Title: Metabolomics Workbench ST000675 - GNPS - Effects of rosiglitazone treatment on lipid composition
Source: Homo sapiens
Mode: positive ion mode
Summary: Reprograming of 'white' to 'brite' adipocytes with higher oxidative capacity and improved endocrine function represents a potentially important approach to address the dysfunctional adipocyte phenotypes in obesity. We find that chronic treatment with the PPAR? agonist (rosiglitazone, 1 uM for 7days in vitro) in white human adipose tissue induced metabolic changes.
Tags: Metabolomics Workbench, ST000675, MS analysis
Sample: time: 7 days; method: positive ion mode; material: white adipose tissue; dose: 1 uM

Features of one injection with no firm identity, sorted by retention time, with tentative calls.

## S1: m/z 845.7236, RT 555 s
179.1424 : 5 <C12H19O+>, 277.2163 : 18 <C18H29O2+>, 551.5026 : 45 <C35H67O4+>, 589.4799 : 91 <C37H65O5+>, 845.7211 : 100 <C53H97O7+ (precursor)>
Call: Tentative composition C53H97O7+. Estimated probability 0.64.

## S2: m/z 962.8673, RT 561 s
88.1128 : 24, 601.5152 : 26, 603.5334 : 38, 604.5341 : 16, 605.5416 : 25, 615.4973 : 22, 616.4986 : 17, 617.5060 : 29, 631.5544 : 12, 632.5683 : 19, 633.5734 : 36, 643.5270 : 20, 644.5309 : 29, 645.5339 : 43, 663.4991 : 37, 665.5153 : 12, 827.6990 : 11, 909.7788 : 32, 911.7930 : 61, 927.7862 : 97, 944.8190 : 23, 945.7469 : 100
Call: Small ions: 88.1128 C5H14N+. No confident formula. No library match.

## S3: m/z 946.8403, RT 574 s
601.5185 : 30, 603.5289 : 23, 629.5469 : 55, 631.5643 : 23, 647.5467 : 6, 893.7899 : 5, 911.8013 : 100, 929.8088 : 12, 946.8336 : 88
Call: Neutral losses: H2O + NH3 to 911.8013. No confident formula. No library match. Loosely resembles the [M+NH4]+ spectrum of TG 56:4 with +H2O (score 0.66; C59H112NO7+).

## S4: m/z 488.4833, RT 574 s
165.0931 : 7, 203.1052 : 4, 250.2527 : 85 <C17H32N+>, 252.2852 : 4, 428.3658 : 23, 446.3727 : 15, 471.3300 : 7, 488.4836 : 100 <C33H62NO+ (precursor)>
Call: Probably Cer 33:1;O2, C33H65NO3, as [M+H-2H2O]+. Estimated probability 0.83.

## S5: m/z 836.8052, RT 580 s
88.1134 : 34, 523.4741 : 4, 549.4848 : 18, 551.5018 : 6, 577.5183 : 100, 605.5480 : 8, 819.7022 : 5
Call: Tentative composition C53H106NO5+.

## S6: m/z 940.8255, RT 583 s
88.1133 : 24, 116.1436 : 22, 339.3018 : 8, 573.4855 : 14 <C37H65O4+>, 575.5091 : 8 <C37H67O4+>, 577.5198 : 10 <C37H69O4+>, 599.5060 : 27 <C39H67O4+>, 601.5184 : 75 <C39H69O4+>, 603.5313 : 53 <C39H71O4+>, 605.5444 : 26, 617.5165 : 6 <C39H69O5+>, 627.5319 : 27 <C41H71O4+>, 628.5426 : 17, 629.5425 : 27, 639.4992 : 19, 641.4211 : 10, 641.5125 : 55 <C41H69O5+>, 643.4126 : 23, 643.5311 : 18 <C41H71O5+>, 905.7578 : 34, 922.7817 : 6, 923.7659 : 100
Call: Tentative composition C60H110NO6+. Estimated probability 0.74.

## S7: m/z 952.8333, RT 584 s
102.1291 : 100, 152.0715 : 5 <C8H10NO2+>, 339.2823 : 4, 467.3897 : 4 <C32H51O2+>, 574.4863 : 4 <C36H64NO4+>, 603.5370 : 12 <C39H71O4+>, 605.5016 : 7, 605.5624 : 5 <C43H73O+>, 615.5154 : 5, 766.6865 : 9, 794.6849 : 5, 845.5543 : 9, 865.6844 : 5, 899.7198 : 6, 934.8580 : 4, 935.6769 : 4, 935.7807 : 18, 935.8375 : 9
Call: Tentative composition C61H110NO6+. Likely class: Glycerolipids. Estimated probability 0.80.

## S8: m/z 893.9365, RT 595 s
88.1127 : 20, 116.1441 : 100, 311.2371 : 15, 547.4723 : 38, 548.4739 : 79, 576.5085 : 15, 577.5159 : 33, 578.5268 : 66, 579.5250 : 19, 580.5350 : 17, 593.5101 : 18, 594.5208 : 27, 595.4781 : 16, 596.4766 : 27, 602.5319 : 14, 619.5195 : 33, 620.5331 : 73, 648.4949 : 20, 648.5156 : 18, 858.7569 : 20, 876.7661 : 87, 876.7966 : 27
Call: Small ions: 116.1441 C7H18N+, 88.1127 C5H14N+. No confident formula. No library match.

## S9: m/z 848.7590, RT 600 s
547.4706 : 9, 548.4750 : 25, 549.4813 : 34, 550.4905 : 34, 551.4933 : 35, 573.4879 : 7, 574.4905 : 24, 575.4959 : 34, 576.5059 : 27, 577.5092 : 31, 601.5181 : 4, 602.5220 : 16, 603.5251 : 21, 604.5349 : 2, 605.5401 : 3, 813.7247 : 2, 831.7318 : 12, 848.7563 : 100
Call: Composition C53H100NO6+; not identified further. The selected precursor is its M+2 isotope peak.

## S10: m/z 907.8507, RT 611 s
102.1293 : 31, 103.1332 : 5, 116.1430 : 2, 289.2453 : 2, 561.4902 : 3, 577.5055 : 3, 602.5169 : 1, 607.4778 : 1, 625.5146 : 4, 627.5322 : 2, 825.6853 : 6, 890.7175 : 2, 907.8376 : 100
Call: Tentative composition C57H112NO6+. The selected precursor is its M+1 isotope peak. Estimated probability 0.83.

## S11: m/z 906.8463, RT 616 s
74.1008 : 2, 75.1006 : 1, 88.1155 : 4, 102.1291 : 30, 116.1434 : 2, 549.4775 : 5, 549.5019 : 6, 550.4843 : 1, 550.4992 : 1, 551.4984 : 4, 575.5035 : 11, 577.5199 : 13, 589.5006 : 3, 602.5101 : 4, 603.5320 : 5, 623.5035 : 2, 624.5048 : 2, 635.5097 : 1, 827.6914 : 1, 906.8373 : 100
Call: Small ions: 116.1434 C7H18N+, 102.1291 C6H16N+. No confident formula. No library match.

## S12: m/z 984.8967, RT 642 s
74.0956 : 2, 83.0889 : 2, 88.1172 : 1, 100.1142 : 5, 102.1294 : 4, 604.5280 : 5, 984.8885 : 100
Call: Tentative composition C63H118NO6+.

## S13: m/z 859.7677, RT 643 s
562.5132 : 3, 577.5188 : 65 <C37H69O4+>, 578.5361 : 4, 601.5287 : 4, 602.5152 : 12, 602.5402 : 5, 603.5319 : 46 <C39H71O4+>, 859.7760 : 100 <C55H103O6+ (precursor)>
Call: Tentative composition C55H103O6+. Another ion of the same compound would help confirm this. Estimated probability 0.66.

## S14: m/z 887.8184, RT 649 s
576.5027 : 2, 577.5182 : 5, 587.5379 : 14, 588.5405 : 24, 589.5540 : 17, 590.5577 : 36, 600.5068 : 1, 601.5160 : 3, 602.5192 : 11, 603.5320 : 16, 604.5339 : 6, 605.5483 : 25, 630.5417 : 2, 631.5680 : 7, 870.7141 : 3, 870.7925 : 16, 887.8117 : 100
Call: Tentative composition C57H108NO5+. The selected precursor is its M+1 isotope peak. Estimated probability 0.73.

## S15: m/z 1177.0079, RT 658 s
573.4816 : 1, 575.5031 : 8, 577.5209 : 6, 595.4834 : 2, 597.4875 : 2, 599.5083 : 6, 601.5215 : 9, 603.5308 : 3, 621.4761 : 1, 623.4950 : 1, 623.5146 : 1, 633.5899 : 1, 855.7377 : 3, 855.7755 : 2, 877.7269 : 10 <C55H98NaO6+>, 879.7442 : 13, 881.7631 : 3, 885.7614 : 1, 903.7448 : 11 <C57H100NaO6+>, 905.7661 : 2, 906.8431 : 2, 1177.0061 : 100 <C73H135NNaO8+ (precursor)>
Call: Tentative composition C73H135NNaO8+. Another ion of the same compound would help confirm this. Estimated probability 0.74.

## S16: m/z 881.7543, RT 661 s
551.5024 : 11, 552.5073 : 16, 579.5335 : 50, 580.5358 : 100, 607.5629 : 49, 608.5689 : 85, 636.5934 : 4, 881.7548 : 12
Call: Tentative composition C55H102NaO6+. Another ion of the same compound would help confirm this.

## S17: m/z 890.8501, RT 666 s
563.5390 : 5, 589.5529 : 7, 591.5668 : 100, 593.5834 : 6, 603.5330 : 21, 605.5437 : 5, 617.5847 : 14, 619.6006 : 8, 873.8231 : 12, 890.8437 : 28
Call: Composition C57H112NO5+; not identified further.

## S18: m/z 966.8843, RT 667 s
599.5020 : 35 <C39H67O4+>, 601.5178 : 64 <C39H69O4+>, 603.5295 : 11, 619.6009 : 9 <C41H79O3+>, 627.5355 : 7 <C41H71O4+>, 645.6185 : 3 <C43H81O3+>, 667.5983 : 5 <C45H79O3+>, 669.6198 : 3 <C45H81O3+>, 949.8559 : 11 <C63H113O5+ loss of NH3>, 966.8776 : 100 <C63H116NO5+ (precursor)>
Call: Likely formula C63H112O5 ([M+NH4]+, ion C63H116NO5+). Estimated probability 0.90.

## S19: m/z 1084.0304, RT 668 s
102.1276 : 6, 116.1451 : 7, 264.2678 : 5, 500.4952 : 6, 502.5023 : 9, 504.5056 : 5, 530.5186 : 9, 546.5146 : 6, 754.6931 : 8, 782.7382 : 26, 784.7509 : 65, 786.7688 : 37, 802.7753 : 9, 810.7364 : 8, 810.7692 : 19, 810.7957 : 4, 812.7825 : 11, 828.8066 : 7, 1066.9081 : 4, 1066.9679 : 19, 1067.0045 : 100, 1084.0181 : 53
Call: Neutral losses: NH3 to 1067.0045. Small ions: 102.1276 C6H16N+. No confident formula. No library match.

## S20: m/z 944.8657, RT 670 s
88.1135 : 7, 575.4991 : 2, 576.5072 : 2, 577.5201 : 5 <C37H69O4+>, 601.5224 : 1 <C39H69O4+>, 602.5148 : 2 <C38H68NO4+>, 603.5298 : 3, 604.5363 : 1 <C38H70NO4+>, 605.5510 : 2 <C39H73O4+>, 631.5674 : 2 <C41H75O4+>, 643.5956 : 3, 644.6069 : 6, 645.5967 : 17, 646.6213 : 10, 647.6240 : 16, 669.6171 : 1 <C45H81O3+>, 670.6201 : 4 <C44H80NO3+>, 671.6189 : 8 <C41H83O6+>, 672.6371 : 4, 673.6425 : 8, 927.8606 : 12, 944.8652 : 100 <C60H114NO6+ (precursor)>
Call: Tentative composition C60H114NO6+. Estimated probability 0.77.

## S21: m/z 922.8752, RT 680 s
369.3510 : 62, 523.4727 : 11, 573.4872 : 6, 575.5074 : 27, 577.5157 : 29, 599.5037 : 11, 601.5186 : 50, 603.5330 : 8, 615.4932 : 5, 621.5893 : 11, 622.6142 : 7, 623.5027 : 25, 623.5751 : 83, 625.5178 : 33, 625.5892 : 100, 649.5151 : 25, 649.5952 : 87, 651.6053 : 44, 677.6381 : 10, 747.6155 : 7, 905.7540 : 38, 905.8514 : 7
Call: Tentative composition C58H116NO6+.

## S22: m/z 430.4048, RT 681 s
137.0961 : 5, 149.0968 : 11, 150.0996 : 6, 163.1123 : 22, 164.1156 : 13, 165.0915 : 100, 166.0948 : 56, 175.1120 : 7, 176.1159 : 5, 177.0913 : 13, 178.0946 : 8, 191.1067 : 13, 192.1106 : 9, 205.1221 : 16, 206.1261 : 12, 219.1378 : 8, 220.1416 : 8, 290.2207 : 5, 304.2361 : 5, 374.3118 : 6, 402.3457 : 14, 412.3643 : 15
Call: Tentative composition C29H52NO+.
